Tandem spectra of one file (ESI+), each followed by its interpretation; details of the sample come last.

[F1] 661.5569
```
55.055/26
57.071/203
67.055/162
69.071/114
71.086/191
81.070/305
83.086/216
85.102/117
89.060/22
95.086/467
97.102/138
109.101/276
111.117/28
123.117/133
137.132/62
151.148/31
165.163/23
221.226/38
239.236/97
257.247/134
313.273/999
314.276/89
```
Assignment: Tentative composition C38H77O8+. tR 673 s.
Annotated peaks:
- 57.071 C4H9+
- 67.055 C5H7+
- 69.071 C5H9+
- 71.086 C5H11+
- 81.070 C6H9+
- 83.086 C6H11+
- 85.102 C6H13+
- 95.086 C7H11+
- 97.102 C7H13+
- 109.101 C8H13+
- 123.117 C9H15+
- 137.132 C10H17+
- 239.236 C16H31O+
- 257.247 C16H33O2+
- 313.273 C19H37O3+

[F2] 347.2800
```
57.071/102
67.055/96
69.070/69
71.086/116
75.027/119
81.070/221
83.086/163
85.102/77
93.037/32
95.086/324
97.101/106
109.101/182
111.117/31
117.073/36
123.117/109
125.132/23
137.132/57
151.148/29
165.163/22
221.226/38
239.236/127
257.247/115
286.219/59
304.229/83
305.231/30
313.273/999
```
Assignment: Tentative composition C19H39O5+. This spectrum alone may not be enough to confirm it. tR 674 s.
Annotated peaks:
- 57.071 C4H9+
- 67.055 C5H7+
- 69.070 C5H9+
- 71.086 C5H11+
- 81.070 C6H9+
- 83.086 C6H11+
- 85.102 C6H13+
- 95.086 C7H11+
- 97.101 C7H13+
- 109.101 C8H13+
- 123.117 C9H15+
- 137.132 C10H17+
- 239.236 C16H31O+
- 257.247 C16H33O2+

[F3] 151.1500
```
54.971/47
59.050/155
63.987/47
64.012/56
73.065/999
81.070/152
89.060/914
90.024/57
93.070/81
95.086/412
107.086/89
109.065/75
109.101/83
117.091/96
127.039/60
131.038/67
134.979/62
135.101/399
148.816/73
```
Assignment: Low-mass fragments fit 107.086 C8H11+, 95.086 C7H11+, 93.070 C7H9+, 81.070 C6H9+. No confident formula. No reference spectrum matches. tR 675 s.

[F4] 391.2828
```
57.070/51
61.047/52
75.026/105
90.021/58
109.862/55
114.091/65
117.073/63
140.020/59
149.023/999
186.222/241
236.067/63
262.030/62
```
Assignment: Tentatively Dioctyl Phthalate, CCCCCCCCOC(=O)c1ccccc1C(=O)OCCCCCCCC or a related isomer (C24H38O4, [M+H]+). tR 785 s.
Annotated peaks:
- 57.070 C4H9+
- 149.023 C8H5O3+

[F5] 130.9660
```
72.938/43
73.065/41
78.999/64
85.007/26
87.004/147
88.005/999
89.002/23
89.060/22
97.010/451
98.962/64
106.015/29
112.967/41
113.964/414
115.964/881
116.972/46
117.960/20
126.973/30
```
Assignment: Probably not a sample metabolite as such: iron adduct ion, FeC2H5NO2+. This scan alone may not settle the call. tR 854 s.

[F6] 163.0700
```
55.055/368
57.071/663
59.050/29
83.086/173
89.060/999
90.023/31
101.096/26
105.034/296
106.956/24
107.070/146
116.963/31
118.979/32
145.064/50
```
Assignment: Low-mass fragments fit 107.070 C4H11O3+, 89.060 C4H9O2+. Candidate ion formulas, none certain: C5H11N2O4+ (59% of fragment height). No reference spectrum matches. tR 900 s.

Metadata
Listed for the study as a whole: Bacteria, Fungi
Instrument: Q Exactive Plus
Sample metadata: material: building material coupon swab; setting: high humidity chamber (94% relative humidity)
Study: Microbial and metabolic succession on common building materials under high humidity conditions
